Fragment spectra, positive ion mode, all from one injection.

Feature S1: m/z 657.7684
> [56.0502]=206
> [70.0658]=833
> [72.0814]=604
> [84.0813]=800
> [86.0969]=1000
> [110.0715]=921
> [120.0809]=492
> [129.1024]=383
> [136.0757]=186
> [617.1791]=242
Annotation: Fragments with one fitting formula: 120.0809 C8H10N+, 110.0715 C5H8N3+, 86.0969 C5H12N+, 84.0813 C5H10N+, 72.0814 C4H10N+, 70.0658 C4H8N+, 56.0502 C3H6N+. Possible markers: 120.0809 (phenylalanine immonium), 110.0715 (histidine immonium), 84.0813 (lysine or pipecolate immonium). Formula: undetermined. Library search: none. RT 345 s.

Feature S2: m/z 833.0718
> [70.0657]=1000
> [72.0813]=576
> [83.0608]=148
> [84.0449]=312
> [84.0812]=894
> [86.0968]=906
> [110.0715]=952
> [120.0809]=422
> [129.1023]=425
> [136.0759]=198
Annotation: Fragments with one fitting formula: 120.0809 C8H10N+, 110.0715 C5H8N3+, 86.0968 C5H12N+, 84.0812 C5H10N+, 84.0449 C4H6NO+, 83.0608 C4H7N2+, 72.0813 C4H10N+, 70.0657 C4H8N+. Possible markers: 120.0809 (phenylalanine immonium), 110.0715 (histidine immonium), 84.0812 (lysine or pipecolate immonium). Formula: undetermined. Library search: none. RT 348 s.

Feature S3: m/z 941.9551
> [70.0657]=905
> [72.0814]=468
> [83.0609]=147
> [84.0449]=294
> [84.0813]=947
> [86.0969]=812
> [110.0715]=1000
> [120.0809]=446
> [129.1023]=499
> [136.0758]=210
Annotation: Fragments with one fitting formula: 120.0809 C8H10N+, 110.0715 C5H8N3+, 86.0969 C5H12N+, 84.0813 C5H10N+, 84.0449 C4H6NO+, 83.0609 C4H7N2+, 72.0814 C4H10N+, 70.0657 C4H8N+. Possible markers: 120.0809 (phenylalanine immonium), 110.0715 (histidine immonium), 84.0813 (lysine or pipecolate immonium). Formula: undetermined. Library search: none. RT 348 s.

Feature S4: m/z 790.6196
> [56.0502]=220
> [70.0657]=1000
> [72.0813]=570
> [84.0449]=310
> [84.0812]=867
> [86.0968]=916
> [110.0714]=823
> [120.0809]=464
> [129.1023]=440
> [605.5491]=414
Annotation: Fragments with one fitting formula: 120.0809 C8H10N+, 110.0714 C5H8N3+, 86.0968 C5H12N+, 84.0812 C5H10N+, 84.0449 C4H6NO+, 72.0813 C4H10N+, 70.0657 C4H8N+, 56.0502 C3H6N+. Possible markers: 120.0809 (phenylalanine immonium), 110.0714 (histidine immonium), 84.0812 (lysine or pipecolate immonium). Formula: undetermined. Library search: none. RT 349 s.

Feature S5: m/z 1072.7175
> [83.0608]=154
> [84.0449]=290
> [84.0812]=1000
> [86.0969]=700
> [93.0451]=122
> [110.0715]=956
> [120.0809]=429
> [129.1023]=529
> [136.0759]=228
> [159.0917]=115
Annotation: Fragments with one fitting formula: 159.0917 C10H11N2+, 120.0809 C8H10N+, 110.0715 C5H8N3+, 93.0451 C5H5N2+, 86.0969 C5H12N+, 84.0812 C5H10N+, 84.0449 C4H6NO+, 83.0608 C4H7N2+. Possible markers: 120.0809 (phenylalanine immonium), 110.0715 (histidine immonium), 84.0812 (lysine or pipecolate immonium). Formula: undetermined. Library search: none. RT 351 s.

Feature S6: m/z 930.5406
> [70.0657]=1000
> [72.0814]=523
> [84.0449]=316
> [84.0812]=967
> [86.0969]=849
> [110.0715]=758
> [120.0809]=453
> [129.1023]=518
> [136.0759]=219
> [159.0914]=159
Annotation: Fragments with one fitting formula: 159.0914 C10H11N2+, 120.0809 C8H10N+, 110.0715 C5H8N3+, 86.0969 C5H12N+, 84.0812 C5H10N+, 84.0449 C4H6NO+, 72.0814 C4H10N+, 70.0657 C4H8N+. Possible markers: 159.0914 (tryptophan immonium), 120.0809 (phenylalanine immonium), 110.0715 (histidine immonium). Formula: undetermined. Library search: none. RT 354 s.

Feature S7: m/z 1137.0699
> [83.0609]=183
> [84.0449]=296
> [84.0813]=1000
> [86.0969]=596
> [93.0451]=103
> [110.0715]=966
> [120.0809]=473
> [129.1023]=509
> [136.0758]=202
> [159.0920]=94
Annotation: Fragments with one fitting formula: 159.0920 C10H11N2+, 120.0809 C8H10N+, 110.0715 C5H8N3+, 93.0451 C5H5N2+, 86.0969 C5H12N+, 84.0813 C5H10N+, 84.0449 C4H6NO+, 83.0609 C4H7N2+. Possible markers: 120.0809 (phenylalanine immonium), 110.0715 (histidine immonium), 86.0969 (leucine or isoleucine immonium). Formula: undetermined. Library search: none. RT 356 s.

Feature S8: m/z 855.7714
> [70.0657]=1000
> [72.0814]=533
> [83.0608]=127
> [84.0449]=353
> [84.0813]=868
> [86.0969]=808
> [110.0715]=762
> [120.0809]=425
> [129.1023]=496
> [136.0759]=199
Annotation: Fragments with one fitting formula: 120.0809 C8H10N+, 110.0715 C5H8N3+, 86.0969 C5H12N+, 84.0813 C5H10N+, 84.0449 C4H6NO+, 83.0608 C4H7N2+, 72.0814 C4H10N+, 70.0657 C4H8N+. Possible markers: 120.0809 (phenylalanine immonium), 110.0715 (histidine immonium), 86.0969 (leucine or isoleucine immonium). Formula: undetermined. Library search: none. RT 357 s.

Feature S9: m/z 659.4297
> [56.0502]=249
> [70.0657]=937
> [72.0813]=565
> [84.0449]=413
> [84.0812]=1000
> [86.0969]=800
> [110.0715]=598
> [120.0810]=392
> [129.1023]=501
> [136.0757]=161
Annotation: Fragments with one fitting formula: 120.0810 C8H10N+, 110.0715 C5H8N3+, 86.0969 C5H12N+, 84.0812 C5H10N+, 84.0449 C4H6NO+, 72.0813 C4H10N+, 70.0657 C4H8N+, 56.0502 C3H6N+. Possible markers: 120.0810 (phenylalanine immonium), 110.0715 (histidine immonium), 86.0969 (leucine or isoleucine immonium). Formula: undetermined. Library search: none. RT 357 s.

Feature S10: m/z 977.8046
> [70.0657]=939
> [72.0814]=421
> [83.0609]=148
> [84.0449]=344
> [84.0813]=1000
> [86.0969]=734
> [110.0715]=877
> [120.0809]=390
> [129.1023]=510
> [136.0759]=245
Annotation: Fragments with one fitting formula: 120.0809 C8H10N+, 110.0715 C5H8N3+, 86.0969 C5H12N+, 84.0813 C5H10N+, 84.0449 C4H6NO+, 83.0609 C4H7N2+, 72.0814 C4H10N+, 70.0657 C4H8N+. Possible markers: 120.0809 (phenylalanine immonium), 110.0715 (histidine immonium), 86.0969 (leucine or isoleucine immonium). Formula: undetermined. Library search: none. RT 357 s.

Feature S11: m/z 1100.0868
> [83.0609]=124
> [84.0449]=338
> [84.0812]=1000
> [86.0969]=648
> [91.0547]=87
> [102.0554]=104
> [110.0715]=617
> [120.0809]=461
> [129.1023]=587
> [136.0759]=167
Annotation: Fragments with one fitting formula: 120.0809 C8H10N+, 110.0715 C5H8N3+, 102.0554 C4H8NO2+, 91.0547 C7H7+, 86.0969 C5H12N+, 84.0812 C5H10N+, 84.0449 C4H6NO+, 83.0609 C4H7N2+. Possible markers: 120.0809 (phenylalanine immonium), 110.0715 (histidine immonium), 86.0969 (leucine or isoleucine immonium). Formula: undetermined. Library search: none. RT 360 s.

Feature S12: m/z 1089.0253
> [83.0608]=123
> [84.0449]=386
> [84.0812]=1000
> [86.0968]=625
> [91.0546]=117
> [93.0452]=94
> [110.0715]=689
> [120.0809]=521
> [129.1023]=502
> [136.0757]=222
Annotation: Fragments with one fitting formula: 120.0809 C8H10N+, 110.0715 C5H8N3+, 93.0452 C5H5N2+, 91.0546 C7H7+, 86.0968 C5H12N+, 84.0812 C5H10N+, 84.0449 C4H6NO+, 83.0608 C4H7N2+. Possible markers: 120.0809 (phenylalanine immonium), 110.0715 (histidine immonium), 86.0968 (leucine or isoleucine immonium). Formula: undetermined. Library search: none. RT 361 s.

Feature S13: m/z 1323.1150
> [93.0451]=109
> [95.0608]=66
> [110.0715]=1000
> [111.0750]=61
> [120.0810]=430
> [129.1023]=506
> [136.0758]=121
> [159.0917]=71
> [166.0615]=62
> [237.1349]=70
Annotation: Fragments with one fitting formula: 159.0917 C10H11N2+, 120.0810 C8H10N+, 110.0715 C5H8N3+, 95.0608 C5H7N2+, 93.0451 C5H5N2+. Possible markers: 120.0810 (phenylalanine immonium), 110.0715 (histidine immonium). Formula: undetermined. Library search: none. RT 361 s.

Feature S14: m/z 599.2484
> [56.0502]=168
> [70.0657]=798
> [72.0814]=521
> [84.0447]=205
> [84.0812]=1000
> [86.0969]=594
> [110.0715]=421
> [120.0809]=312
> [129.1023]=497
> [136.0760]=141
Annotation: Fragments with one fitting formula: 136.0760 C8H10NO+, 120.0809 C8H10N+, 110.0715 C5H8N3+, 86.0969 C5H12N+, 84.0812 C5H10N+, 84.0447 C4H6NO+, 72.0814 C4H10N+, 70.0657 C4H8N+, 56.0502 C3H6N+. Possible markers: 120.0809 (phenylalanine immonium), 110.0715 (histidine immonium), 86.0969 (leucine or isoleucine immonium). Formula: undetermined. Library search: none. RT 361 s.

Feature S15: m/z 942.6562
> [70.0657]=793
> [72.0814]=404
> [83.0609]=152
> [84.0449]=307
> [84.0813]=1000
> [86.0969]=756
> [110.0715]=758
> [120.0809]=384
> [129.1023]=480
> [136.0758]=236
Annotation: Fragments with one fitting formula: 120.0809 C8H10N+, 110.0715 C5H8N3+, 86.0969 C5H12N+, 84.0813 C5H10N+, 84.0449 C4H6NO+, 83.0609 C4H7N2+, 72.0814 C4H10N+, 70.0657 C4H8N+. Possible markers: 120.0809 (phenylalanine immonium), 110.0715 (histidine immonium), 86.0969 (leucine or isoleucine immonium). Formula: undetermined. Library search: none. RT 364 s.

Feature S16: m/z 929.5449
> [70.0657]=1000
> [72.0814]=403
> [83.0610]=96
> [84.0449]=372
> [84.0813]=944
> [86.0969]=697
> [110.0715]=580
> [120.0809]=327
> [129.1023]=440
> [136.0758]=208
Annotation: Fragments with one fitting formula: 120.0809 C8H10N+, 110.0715 C5H8N3+, 86.0969 C5H12N+, 84.0813 C5H10N+, 84.0449 C4H6NO+, 83.0610 C4H7N2+, 72.0814 C4H10N+, 70.0657 C4H8N+. Possible markers: 120.0809 (phenylalanine immonium), 110.0715 (histidine immonium), 86.0969 (leucine or isoleucine immonium). Formula: undetermined. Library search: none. RT 364 s.

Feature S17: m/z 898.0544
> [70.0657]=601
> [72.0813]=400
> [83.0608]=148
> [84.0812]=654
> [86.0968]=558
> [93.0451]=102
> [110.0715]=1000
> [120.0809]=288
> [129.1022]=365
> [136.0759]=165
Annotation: Fragments with one fitting formula: 120.0809 C8H10N+, 110.0715 C5H8N3+, 93.0451 C5H5N2+, 86.0968 C5H12N+, 84.0812 C5H10N+, 83.0608 C4H7N2+, 72.0813 C4H10N+, 70.0657 C4H8N+. Possible markers: 120.0809 (phenylalanine immonium), 110.0715 (histidine immonium), 86.0968 (leucine or isoleucine immonium). Formula: undetermined. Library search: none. RT 365 s.

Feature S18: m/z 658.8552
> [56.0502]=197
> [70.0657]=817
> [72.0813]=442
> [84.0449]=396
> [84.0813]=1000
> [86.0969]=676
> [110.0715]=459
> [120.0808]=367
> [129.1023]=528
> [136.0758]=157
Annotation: Fragments with one fitting formula: 120.0808 C8H10N+, 110.0715 C5H8N3+, 86.0969 C5H12N+, 84.0813 C5H10N+, 84.0449 C4H6NO+, 72.0813 C4H10N+, 70.0657 C4H8N+, 56.0502 C3H6N+. Possible markers: 120.0808 (phenylalanine immonium), 110.0715 (histidine immonium), 86.0969 (leucine or isoleucine immonium). Formula: undetermined. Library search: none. RT 365 s.

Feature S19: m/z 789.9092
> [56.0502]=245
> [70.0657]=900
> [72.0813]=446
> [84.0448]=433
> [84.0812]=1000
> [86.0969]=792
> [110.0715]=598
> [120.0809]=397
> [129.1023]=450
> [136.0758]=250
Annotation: Fragments with one fitting formula: 120.0809 C8H10N+, 110.0715 C5H8N3+, 86.0969 C5H12N+, 84.0812 C5H10N+, 84.0448 C4H6NO+, 72.0813 C4H10N+, 70.0657 C4H8N+, 56.0502 C3H6N+. Possible markers: 120.0809 (phenylalanine immonium), 110.0715 (histidine immonium), 86.0969 (leucine or isoleucine immonium). Formula: undetermined. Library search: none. RT 365 s.

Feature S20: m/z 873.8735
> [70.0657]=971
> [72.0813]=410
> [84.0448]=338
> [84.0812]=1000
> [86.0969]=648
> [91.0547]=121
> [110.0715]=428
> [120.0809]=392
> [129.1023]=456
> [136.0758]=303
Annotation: Fragments with one fitting formula: 120.0809 C8H10N+, 110.0715 C5H8N3+, 91.0547 C7H7+, 86.0969 C5H12N+, 84.0812 C5H10N+, 84.0448 C4H6NO+, 72.0813 C4H10N+, 70.0657 C4H8N+. Possible markers: 120.0809 (phenylalanine immonium), 110.0715 (histidine immonium), 86.0969 (leucine or isoleucine immonium). Formula: undetermined. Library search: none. RT 366 s.

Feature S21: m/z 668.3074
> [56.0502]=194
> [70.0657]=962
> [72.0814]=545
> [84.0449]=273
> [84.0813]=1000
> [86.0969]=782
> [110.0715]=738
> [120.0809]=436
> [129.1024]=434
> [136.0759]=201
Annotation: Fragments with one fitting formula: 120.0809 C8H10N+, 110.0715 C5H8N3+, 86.0969 C5H12N+, 84.0813 C5H10N+, 84.0449 C4H6NO+, 72.0814 C4H10N+, 70.0657 C4H8N+, 56.0502 C3H6N+. Possible markers: 120.0809 (phenylalanine immonium), 110.0715 (histidine immonium), 86.0969 (leucine or isoleucine immonium). Formula: undetermined. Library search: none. RT 367 s.

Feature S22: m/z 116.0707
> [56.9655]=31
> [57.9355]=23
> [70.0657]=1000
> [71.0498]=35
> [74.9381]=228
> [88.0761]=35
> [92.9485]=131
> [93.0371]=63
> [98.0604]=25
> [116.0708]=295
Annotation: Likely Proline, O=C(O)C1CCCN1 or a close isomer (C5H9NO2, [M+H]+). Class: Carboxylic acids and derivatives. Estimated probability 0.86. RT 450 s.
Assigned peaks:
70.0657 C4H8N+ (CH2O2 lost)
116.0708 C5H10NO2+ precursor
Ranked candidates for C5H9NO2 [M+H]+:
0.48 Proline, O=C(O)C1CCCN1
0.52 not listed

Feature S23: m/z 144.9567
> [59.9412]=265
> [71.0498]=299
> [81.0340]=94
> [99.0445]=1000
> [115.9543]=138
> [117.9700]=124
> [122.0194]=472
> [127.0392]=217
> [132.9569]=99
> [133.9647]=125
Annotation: Formula: undetermined. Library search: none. RT 450 s.

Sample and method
Sample origin: Golden Syrian hamster
Instrument: Q Exactive Plus
Run details: method: C8 column, positive mode, Q Exactive Plus; material: spleen; health: infected with Leishmania donovani; treatment: antibiotics
Dataset: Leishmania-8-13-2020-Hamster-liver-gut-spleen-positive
